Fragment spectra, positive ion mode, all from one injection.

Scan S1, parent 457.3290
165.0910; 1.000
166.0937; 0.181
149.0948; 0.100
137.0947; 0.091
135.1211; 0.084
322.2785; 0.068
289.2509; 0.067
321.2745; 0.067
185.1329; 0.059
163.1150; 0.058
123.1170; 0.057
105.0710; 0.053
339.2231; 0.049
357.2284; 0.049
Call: Ion formula probably C29H45O4+. A better scan would help confirm this. Estimated probability 0.76. RT = 10.5 min.
Peak assignments: 289.2509 = C20H33O+ | 185.1329 = C14H17+ | 165.0910 = C10H13O2+ | 149.0948 = C10H13O+ | 137.0947 = C9H13O+ | 123.1170 = C9H15+ | 105.0710 = C8H9+

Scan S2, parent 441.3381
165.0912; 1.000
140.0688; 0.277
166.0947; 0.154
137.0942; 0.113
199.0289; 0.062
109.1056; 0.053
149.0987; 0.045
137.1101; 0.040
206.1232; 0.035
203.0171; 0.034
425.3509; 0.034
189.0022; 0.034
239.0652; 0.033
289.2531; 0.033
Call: Ion formula probably C29H45O3+. A better scan would help confirm this. Estimated probability 0.82. RT = 10.4 min.
Candidates for C29H44O3 [M+H]+, with the chance of each: 0.33 Vatiquinone, CC(C)=CCCC(C)=CCCC(C)=CCCC(C)(O)CCC1=C(C)C(=O)C(C)=C(C)C1=O | 0.04 13'-hydroxy-alpha-tocotrienol, CC(=CCCC(C)=CCCC(C)=CCCC1(C)CCc2c(C)c(O)c(C)c(C)c2O1)CO | 0.63 not listed
Peak assignments: 165.0912 = C10H13O2+

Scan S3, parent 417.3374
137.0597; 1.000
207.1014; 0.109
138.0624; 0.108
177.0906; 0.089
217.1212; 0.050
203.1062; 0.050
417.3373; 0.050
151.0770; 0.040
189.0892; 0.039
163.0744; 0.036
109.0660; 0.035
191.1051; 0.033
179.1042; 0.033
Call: Ion formula probably C27H45O3+. A better scan would help confirm this. Estimated probability 0.88. RT = 10.4 min.
Peak assignments: 417.3373 = C27H45O3+ precursor | 217.1212 = C14H17O2+ | 207.1014 = C12H15O3+ | 203.1062 = C13H15O2+ | 177.0906 = C11H13O2+ | 137.0597 = C8H9O2+

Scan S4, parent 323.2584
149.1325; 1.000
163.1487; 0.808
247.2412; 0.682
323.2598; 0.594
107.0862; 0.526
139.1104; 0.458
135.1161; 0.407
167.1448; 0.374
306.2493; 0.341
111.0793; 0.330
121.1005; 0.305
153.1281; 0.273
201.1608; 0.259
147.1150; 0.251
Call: Candidate ion formulas, none certain: C20H35O3+, score 0.70. Assuming C20H35O3+: peaks explained: 247.2412 C18H31+, 167.1448 C11H19O+, 163.1487 C12H19+, 153.1281 C10H17O+, 149.1325 C11H17+, 139.1104 C9H15O+, 135.1161 C10H15+, 121.1005 C9H13+, 111.0793 C7H11O+, 107.0862 C8H11+. RT = 10.4 min

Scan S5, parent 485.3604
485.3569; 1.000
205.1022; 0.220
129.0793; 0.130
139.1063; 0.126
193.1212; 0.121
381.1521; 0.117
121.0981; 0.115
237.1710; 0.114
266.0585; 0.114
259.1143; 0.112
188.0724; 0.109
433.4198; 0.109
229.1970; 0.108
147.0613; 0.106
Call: Ion formula probably C31H49O4+. A better scan would help confirm this. RT = 10.3 min

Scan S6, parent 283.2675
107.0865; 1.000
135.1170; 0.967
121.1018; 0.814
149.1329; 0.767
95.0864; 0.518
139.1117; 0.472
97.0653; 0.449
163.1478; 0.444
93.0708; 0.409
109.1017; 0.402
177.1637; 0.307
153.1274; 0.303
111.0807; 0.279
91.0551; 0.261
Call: Ion formula probably C18H35O2+. This ion alone may not settle the call. Estimated probability 0.70. RT = 10.4 min.
Peak assignments: 153.1274 = C10H17O+ | 149.1329 = C11H17+ | 139.1117 = C9H15O+ | 135.1170 = C10H15+ | 121.1018 = C9H13+ | 111.0807 = C7H11O+ | 109.1017 = C8H13+ | 107.0865 = C8H11+ | 97.0653 = C6H9O+ | 95.0864 = C7H11+ | 93.0708 = C7H9+ | 91.0551 = C7H7+

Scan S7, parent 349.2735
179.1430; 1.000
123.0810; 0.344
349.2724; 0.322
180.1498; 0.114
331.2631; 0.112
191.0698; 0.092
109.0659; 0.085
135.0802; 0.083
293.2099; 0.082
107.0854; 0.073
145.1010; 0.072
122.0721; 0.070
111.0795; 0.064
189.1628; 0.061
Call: Ion formula probably C22H37O3+. Estimated probability 0.78. RT = 10.5 min.
Candidates for C22H36O3 [M+H]+, with the chance of each: 0.22 CCCC=Cc1oc(CCCCCCCCCCC(=O)O)c(C)c1C | 0.11 12,15-Epoxy-13,14-dimethyleicosa-10,12,14-trienoic acid, CCCCCc1oc(C=CCCCCCCCCC(=O)O)c(C)c1C | 0.04 CC1=CC(=O)C(CCC(C)(O)CCC(C)CCCC(C)C)=C(C)C1=O | 0.63 not listed
Peak assignments: 349.2724 = C22H37O3+ precursor | 331.2631 = C22H35O2+ (H2O lost) | 293.2099 = C18H29O3+ (C4H8 lost) | 189.1628 = C14H21+ | 179.1430 = C12H19O+ | 145.1010 = C11H13+ | 135.0802 = C9H11O+ | 123.0810 = C8H11O+ | 111.0795 = C7H11O+ | 109.0659 = C7H9O+ | 107.0854 = C8H11+

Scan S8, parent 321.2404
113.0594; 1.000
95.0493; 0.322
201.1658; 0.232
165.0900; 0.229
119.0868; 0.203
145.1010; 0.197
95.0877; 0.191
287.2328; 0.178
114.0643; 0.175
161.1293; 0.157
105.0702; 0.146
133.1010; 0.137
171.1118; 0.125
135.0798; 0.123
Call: Ion formula probably C20H33O3+. A better scan would help confirm this. Estimated probability 0.80. RT = 10.5 min.
Peak assignments: 201.1658 = C15H21+ | 165.0900 = C10H13O2+ | 145.1010 = C11H13+ | 135.0798 = C9H11O+ | 133.1010 = C10H13+ | 119.0868 = C9H11+ | 113.0594 = C6H9O2+ | 105.0702 = C8H9+ | 95.0493 = C6H7O+

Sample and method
Organisms in the study include: Homo sapiens, Rattus norvegicus
Mass spectrometer: maXis
Preparation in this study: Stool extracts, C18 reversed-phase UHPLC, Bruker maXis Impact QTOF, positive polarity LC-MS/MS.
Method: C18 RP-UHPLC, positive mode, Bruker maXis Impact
Material: stool
Title: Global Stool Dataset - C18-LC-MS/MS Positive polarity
Keywords: Stool
